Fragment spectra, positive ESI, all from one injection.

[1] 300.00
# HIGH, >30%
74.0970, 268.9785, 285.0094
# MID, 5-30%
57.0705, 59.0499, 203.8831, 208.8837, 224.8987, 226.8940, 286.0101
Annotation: Likely inorganic or metal-containing ion. A better scan would help confirm this. Confidence 0.78. RT 0.4 min.

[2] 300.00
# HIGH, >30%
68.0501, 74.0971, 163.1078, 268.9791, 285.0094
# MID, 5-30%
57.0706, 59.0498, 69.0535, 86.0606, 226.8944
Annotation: Likely inorganic or metal-containing ion. A better scan would help confirm this. Confidence 0.78. RT 0.6 min.

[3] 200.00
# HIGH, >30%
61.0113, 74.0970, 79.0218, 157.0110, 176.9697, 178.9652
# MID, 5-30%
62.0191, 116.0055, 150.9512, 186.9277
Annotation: Likely inorganic or metal-containing ion. A better scan would help confirm this. Confidence 0.78. RT 0.7 min.

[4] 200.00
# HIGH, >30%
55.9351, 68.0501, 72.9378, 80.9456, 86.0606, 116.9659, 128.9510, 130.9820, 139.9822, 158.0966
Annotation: Likely inorganic or metal-containing ion. Confidence 0.80. RT 0.6 min.

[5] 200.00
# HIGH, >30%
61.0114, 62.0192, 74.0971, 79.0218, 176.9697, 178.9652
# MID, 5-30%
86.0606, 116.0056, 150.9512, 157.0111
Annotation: Likely inorganic or metal-containing ion. A better scan would help confirm this. Confidence 0.78. RT 0.7 min.

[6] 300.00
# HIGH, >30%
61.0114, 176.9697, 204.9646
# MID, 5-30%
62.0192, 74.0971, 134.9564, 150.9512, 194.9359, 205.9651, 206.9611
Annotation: Likely inorganic or metal-containing ion. Confidence 0.80. RT 0.7 min.

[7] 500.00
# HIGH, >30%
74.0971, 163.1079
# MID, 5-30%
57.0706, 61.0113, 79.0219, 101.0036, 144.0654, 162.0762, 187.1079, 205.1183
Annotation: By mass alone: 163.1079 C6H15N2O3+, 162.0762 C6H12NO4+, 144.0654 C6H10NO3+. RT 0.8 min.

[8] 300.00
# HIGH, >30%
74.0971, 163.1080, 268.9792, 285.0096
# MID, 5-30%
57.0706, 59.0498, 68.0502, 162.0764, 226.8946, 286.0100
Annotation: Likely inorganic or metal-containing ion. A better scan would help confirm this. Confidence 0.78. RT 0.6 min.

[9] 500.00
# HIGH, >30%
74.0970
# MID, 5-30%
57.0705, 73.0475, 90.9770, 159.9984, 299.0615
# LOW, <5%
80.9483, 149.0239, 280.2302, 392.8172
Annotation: Likely inorganic or metal-containing ion. A better scan would help confirm this. Confidence 0.78. RT 0.4 min.

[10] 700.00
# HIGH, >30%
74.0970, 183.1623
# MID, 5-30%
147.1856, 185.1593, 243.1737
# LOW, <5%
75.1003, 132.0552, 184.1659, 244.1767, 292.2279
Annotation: By mass alone: 74.0970 C4H12N+. RT 0.7 min.

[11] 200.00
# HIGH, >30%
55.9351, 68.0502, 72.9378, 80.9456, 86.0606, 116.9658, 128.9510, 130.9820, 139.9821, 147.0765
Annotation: Likely inorganic or metal-containing ion. Confidence 0.80. RT 0.6 min.

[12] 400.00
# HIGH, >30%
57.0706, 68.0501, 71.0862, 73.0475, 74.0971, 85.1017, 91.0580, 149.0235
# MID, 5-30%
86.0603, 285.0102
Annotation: By mass alone: 86.0603 C4H8NO+, 85.1017 C6H13+, 74.0971 C4H12N+, 71.0862 C5H11+, 68.0501 C4H6N+. RT 0.6 min.

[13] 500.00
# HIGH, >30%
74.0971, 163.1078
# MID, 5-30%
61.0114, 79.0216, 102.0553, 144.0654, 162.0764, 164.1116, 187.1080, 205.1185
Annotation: By mass alone: 163.1078 C6H15N2O3+, 162.0764 C6H12NO4+, 144.0654 C6H10NO3+, 102.0553 C4H8NO2+, 74.0971 C4H12N+. RT 0.8 min.

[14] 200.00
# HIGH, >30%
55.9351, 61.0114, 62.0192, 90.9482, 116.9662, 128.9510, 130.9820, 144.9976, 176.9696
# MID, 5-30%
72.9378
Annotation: Likely inorganic or metal-containing ion. Confidence 0.80. RT 0.8 min.

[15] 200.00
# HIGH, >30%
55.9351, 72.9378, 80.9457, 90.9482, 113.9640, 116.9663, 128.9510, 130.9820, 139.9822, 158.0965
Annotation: Likely inorganic or metal-containing ion. Confidence 0.80. RT 0.5 min.

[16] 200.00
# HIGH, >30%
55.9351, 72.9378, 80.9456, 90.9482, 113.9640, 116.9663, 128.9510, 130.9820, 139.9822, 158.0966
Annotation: Likely inorganic or metal-containing ion. Confidence 0.80. RT 0.4 min.

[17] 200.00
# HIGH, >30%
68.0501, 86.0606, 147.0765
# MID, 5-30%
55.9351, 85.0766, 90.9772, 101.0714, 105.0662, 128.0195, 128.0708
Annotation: Likely inorganic or metal-containing ion. A better scan would help confirm this. Confidence 0.78. RT 0.5 min.

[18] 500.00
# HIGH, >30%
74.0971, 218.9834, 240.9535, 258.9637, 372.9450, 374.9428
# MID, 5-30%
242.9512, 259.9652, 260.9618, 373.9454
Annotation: Likely inorganic or metal-containing ion. Confidence 0.80. RT 0.5 min.

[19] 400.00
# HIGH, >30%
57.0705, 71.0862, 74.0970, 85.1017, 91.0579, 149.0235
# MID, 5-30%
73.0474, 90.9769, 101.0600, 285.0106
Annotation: By mass alone: 101.0600 C5H9O2+, 85.1017 C6H13+, 74.0970 C4H12N+, 71.0862 C5H11+, 57.0705 C4H9+. RT 0.4 min.

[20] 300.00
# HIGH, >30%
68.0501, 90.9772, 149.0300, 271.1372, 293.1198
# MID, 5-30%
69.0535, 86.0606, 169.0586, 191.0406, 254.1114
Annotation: Likely inorganic or metal-containing ion. A better scan would help confirm this. Confidence 0.78. RT 0.5 min.

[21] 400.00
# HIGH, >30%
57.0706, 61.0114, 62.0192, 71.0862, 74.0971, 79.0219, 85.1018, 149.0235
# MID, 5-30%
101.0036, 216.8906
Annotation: By mass alone: 85.1018 C6H13+, 74.0971 C4H12N+, 71.0862 C5H11+. RT 0.7 min.

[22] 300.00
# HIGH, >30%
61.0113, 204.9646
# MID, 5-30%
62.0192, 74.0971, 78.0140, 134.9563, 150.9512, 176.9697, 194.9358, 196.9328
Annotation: Likely inorganic or metal-containing ion. Confidence 0.80. RT 0.7 min.

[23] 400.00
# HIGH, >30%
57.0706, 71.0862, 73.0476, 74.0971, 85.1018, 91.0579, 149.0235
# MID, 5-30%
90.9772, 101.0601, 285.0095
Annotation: By mass alone: 101.0601 C5H9O2+, 85.1018 C6H13+, 74.0971 C4H12N+, 71.0862 C5H11+. RT 0.5 min.

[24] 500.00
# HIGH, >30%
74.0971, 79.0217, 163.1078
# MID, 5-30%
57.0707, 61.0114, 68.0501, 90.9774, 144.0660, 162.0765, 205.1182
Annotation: Likely inorganic or metal-containing ion. A better scan would help confirm this. Confidence 0.78. RT 0.6 min.

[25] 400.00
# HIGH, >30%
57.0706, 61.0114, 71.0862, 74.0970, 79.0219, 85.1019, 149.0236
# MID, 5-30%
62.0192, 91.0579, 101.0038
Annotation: By mass alone: 85.1019 C6H13+, 74.0970 C4H12N+, 71.0862 C5H11+. RT 0.8 min.

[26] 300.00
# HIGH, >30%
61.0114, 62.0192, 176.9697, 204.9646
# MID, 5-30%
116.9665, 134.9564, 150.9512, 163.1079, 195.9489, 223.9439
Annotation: Likely inorganic or metal-containing ion. Confidence 0.80. RT 0.8 min.

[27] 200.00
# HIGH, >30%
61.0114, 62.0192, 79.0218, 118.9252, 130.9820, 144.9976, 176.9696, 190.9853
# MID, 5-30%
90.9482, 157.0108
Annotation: Likely inorganic or metal-containing ion. Confidence 0.80. RT 0.8 min.

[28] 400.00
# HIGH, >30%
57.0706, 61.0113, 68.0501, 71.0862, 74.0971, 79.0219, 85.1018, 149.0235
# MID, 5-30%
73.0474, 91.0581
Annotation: By mass alone: 85.1018 C6H13+, 74.0971 C4H12N+, 71.0862 C5H11+, 68.0501 C4H6N+. RT 0.6 min.

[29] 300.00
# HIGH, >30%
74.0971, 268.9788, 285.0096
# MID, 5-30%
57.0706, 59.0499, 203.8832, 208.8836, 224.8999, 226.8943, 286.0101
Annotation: Likely inorganic or metal-containing ion. A better scan would help confirm this. Confidence 0.78. RT 0.5 min.

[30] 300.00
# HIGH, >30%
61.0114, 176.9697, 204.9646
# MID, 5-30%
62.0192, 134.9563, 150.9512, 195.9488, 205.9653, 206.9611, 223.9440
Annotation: Likely inorganic or metal-containing ion. Confidence 0.80. RT 0.7 min.

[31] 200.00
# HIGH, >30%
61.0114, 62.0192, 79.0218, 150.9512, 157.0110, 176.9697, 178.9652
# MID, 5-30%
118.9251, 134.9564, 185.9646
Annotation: Likely inorganic or metal-containing ion. A better scan would help confirm this. Confidence 0.78. RT 0.7 min.

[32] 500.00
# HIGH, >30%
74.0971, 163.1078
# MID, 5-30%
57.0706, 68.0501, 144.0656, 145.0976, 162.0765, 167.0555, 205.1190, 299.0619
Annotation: Likely inorganic or metal-containing ion. A better scan would help confirm this. Confidence 0.78. RT 0.6 min.

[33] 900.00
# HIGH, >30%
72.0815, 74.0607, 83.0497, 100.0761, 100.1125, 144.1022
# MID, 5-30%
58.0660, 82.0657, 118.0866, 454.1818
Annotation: By mass alone: 144.1022 C7H14NO2+, 118.0866 C5H12NO2+, 100.1125 C6H14N+, 100.0761 C5H10NO+, 83.0497 C5H7O+, 82.0657 C5H8N+, 74.0607 C3H8NO+, 72.0815 C4H10N+. RT 0.7 min.

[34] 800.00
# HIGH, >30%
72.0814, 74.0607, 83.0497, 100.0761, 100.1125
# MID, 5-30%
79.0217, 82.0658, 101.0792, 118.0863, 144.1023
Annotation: By mass alone: 144.1023 C7H14NO2+, 118.0863 C5H12NO2+, 100.1125 C6H14N+, 100.0761 C5H10NO+, 83.0497 C5H7O+, 82.0658 C5H8N+, 74.0607 C3H8NO+, 72.0814 C4H10N+. RT 0.7 min.

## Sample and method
Mass spectrometer: Q Exactive HF
Preparation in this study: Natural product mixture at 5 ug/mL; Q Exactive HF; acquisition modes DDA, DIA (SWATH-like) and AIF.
Method: data-independent acquisition (DIA/SWATH), Q Exactive HF
Run type: standard
Dose: 5 ug/mL
Material: mixture of natural product standards
Study: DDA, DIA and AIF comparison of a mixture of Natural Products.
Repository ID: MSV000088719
